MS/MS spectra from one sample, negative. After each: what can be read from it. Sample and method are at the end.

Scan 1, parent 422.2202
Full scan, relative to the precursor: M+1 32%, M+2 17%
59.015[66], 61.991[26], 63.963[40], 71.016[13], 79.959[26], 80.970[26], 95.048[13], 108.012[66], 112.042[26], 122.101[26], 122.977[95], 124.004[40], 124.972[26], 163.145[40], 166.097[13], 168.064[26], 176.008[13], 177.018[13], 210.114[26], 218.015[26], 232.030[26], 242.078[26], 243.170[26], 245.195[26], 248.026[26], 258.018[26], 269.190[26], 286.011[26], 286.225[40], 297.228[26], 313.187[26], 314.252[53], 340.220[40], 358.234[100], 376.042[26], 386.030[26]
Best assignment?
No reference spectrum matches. No formula scored well. Fragments with one fitting formula: 163.145 C7H19N2O2-, 112.042 C5H6NO2-, 71.016 C3H3O2-, 59.015 C2H3O2-. RT = 1.7 min

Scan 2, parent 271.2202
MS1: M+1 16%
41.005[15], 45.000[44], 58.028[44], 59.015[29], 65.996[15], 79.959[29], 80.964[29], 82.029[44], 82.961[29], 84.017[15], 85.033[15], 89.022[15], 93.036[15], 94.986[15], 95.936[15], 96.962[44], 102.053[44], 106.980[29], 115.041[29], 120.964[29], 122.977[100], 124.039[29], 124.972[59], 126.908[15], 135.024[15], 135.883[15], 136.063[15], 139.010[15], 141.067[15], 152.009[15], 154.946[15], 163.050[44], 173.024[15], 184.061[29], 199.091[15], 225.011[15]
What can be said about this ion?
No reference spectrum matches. No formula scored well. Fragments with one fitting formula: 59.015 C2H3O2-, 41.005 C2HO-. RT = 1.6 min

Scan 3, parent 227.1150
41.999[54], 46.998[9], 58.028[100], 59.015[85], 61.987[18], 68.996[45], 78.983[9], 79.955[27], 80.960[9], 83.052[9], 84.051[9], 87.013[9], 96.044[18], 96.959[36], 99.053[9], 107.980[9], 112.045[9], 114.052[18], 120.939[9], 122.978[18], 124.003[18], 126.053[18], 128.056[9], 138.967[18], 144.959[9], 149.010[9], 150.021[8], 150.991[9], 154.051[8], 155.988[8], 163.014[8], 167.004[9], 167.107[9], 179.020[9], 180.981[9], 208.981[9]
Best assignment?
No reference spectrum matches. Candidate ion formulas, none certain: C9H15N4O3- (40% of fragment height). RT = 1.7 min

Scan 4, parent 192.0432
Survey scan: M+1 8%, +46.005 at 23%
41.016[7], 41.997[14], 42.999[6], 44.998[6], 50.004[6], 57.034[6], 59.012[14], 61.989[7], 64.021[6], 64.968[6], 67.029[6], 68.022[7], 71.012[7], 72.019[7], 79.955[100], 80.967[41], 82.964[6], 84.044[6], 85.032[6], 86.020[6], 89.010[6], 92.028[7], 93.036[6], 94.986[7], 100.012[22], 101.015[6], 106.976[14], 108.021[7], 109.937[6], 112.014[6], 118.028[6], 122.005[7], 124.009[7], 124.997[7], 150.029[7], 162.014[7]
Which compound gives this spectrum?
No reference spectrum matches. No formula scored well. Fragments with one fitting formula: 64.021 C4H2N-, 57.034 C3H5O-. RT = 1.7 min

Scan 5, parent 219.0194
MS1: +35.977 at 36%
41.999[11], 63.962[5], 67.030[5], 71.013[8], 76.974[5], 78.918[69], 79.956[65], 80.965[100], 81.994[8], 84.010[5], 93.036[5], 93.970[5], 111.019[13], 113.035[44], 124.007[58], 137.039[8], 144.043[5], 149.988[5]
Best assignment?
C5H7N4O4S-; most likely C5H8N4O4S as [M-H]-. No structure assigned. RT = 1.6 min.
Candidates for C5H8N4O4S [M-H]-, with the chance of each: O=C(NCCS(=O)(=O)O)c1cn[nH]n1 (in silico) (0.08); O=C(NCCS(=O)(=O)O)c1ncn[nH]1 (in silico) (0.04); something else (0.88)
Annotated peaks: 41.999 CNO-; 67.030 C3H3N2-; 80.965 HO3S-; 81.994 C3NO2-; 84.010 C3H2NO2-; 111.019 C4H3N2O2-; 124.007 C2H6NO3S-; 144.043 C4H6N3O3-; 149.988 C3H4NO4S-

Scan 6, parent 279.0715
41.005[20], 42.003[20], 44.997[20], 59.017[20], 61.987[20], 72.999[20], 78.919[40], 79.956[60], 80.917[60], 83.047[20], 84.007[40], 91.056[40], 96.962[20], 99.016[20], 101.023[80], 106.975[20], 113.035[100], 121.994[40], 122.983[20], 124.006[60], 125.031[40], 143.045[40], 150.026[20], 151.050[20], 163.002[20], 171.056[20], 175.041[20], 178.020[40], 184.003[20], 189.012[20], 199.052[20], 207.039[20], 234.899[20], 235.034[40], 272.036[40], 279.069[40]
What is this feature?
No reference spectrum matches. No formula scored well. Fragments with one fitting formula: 41.005 C2HO-. RT = 1.7 min

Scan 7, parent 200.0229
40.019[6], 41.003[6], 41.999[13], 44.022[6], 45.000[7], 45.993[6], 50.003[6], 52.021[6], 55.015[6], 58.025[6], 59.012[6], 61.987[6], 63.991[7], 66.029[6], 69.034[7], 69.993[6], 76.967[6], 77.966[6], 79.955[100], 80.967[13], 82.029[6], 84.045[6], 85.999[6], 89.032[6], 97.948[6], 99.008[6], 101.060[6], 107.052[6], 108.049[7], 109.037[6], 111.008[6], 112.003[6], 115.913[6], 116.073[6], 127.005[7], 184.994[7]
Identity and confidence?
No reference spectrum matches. No formula scored well. Fragments with one fitting formula: 127.005 C5H3O4-, 52.021 C3H2N-, 41.003 C2HO-, 40.019 C2H2N-. RT = 1.7 min

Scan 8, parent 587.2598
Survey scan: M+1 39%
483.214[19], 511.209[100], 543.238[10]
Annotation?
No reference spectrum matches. Candidate ion formulas, none certain: C30H39N2O10- (95% of fragment height). RT = 1.6 min

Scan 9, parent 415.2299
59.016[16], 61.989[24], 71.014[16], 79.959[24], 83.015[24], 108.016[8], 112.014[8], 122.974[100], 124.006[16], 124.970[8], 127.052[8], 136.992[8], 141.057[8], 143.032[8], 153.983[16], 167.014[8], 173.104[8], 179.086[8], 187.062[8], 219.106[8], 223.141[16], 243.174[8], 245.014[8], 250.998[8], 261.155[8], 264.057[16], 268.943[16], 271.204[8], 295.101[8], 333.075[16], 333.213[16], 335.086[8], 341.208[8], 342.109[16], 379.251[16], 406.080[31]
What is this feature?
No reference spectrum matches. No formula scored well. Fragments with one fitting formula: 83.015 C4H3O2-, 71.014 C3H3O2-. RT = 1.6 min

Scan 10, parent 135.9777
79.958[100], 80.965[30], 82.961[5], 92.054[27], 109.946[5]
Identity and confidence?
Likely inorganic or metal-containing ion. RT = 1.6 min

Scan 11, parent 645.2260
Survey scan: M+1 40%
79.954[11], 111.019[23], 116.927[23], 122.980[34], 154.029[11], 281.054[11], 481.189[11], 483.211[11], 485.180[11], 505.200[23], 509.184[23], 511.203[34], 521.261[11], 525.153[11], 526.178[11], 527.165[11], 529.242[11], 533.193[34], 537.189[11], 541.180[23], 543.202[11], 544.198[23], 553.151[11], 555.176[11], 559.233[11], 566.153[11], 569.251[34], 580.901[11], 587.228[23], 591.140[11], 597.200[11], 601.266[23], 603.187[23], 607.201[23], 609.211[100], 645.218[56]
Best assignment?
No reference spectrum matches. No formula scored well. Neutral losses: 2 H2O to 609.211, C3H6 to 603.187, C3H2O3 to 559.233. Fragments with one fitting formula: 111.019 C4H3N2O2-. RT = 1.6 min

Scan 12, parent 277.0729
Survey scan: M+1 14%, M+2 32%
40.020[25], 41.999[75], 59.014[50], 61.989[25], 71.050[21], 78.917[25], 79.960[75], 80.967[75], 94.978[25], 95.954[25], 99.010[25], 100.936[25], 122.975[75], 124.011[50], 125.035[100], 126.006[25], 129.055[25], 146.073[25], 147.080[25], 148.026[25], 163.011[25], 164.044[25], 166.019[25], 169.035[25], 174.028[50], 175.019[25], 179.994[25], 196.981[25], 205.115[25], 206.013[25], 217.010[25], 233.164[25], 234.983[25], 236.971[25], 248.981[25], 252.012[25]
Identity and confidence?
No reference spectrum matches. No formula scored well. Fragments with one fitting formula: 59.014 C2H3O2-, 40.020 C2H2N-. RT = 1.7 min

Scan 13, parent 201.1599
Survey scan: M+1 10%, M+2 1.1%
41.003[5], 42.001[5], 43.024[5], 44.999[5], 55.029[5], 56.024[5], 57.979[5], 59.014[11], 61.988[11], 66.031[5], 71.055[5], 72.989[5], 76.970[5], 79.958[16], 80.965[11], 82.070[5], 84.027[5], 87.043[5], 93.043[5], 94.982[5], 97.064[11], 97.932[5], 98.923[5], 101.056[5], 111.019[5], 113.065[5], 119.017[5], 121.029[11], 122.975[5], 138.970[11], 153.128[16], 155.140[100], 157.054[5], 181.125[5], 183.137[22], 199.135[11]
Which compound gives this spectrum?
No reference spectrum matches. No formula scored well. Fragments with one fitting formula: 59.014 C2H3O2-, 41.003 C2HO-. RT = 1.7 min

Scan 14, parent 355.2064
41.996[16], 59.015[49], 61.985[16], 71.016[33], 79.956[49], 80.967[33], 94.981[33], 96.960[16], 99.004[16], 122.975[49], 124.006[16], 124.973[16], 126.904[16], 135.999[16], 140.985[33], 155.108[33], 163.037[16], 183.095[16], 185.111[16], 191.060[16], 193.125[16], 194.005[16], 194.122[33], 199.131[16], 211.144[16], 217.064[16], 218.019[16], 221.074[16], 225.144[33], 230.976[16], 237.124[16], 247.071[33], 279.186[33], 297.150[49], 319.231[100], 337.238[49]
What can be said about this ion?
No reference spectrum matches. No formula scored well. Neutral losses: HCl to 319.231. Fragments with one fitting formula: 71.016 C3H3O2-, 59.015 C2H3O2-. RT = 1.6 min

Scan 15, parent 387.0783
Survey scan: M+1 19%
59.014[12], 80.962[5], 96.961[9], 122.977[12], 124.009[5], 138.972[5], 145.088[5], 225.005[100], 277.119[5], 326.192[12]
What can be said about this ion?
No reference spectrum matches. Candidate ion formulas, none certain: C14H19N4O5S2- (89% of fragment height). Fragments with one fitting formula: 59.014 C2H3O2-. RT = 1.7 min

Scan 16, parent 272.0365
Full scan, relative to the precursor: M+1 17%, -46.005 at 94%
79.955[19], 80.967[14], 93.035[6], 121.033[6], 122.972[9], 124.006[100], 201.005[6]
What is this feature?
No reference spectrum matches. Candidate ion formulas, none certain: C7H15NO6PS- (79% of fragment height). RT = 1.7 min

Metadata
Sample origin: Haliotis discus hannai
Acquired on: ABI Sciex 5600 TripleTOF
Preparation in this study: Hepatopancreas of three pooled abalones ground in liquid nitrogen, extracted with methanol:acetonitrile:water 2:2:1, dried and reconstituted; HILIC UHPLC (BEH Amide) on TripleTOF 6600, positive and negative mode.
Study design: Juvenile Pacific abalone were acclimated at 10 °C or 30 °C for 62 days, then exposed to acute 31 °C heat stress. Hepatopancreas metabolomes were compared before and after heat exposure to study metabolic adaptation to heat.
Acclimation: 30 °C for 62 days
Method: negative ion mode, HILIC
Material: hepatopancreas
Treatment: 31 °C acute heat for 3 hours
Title: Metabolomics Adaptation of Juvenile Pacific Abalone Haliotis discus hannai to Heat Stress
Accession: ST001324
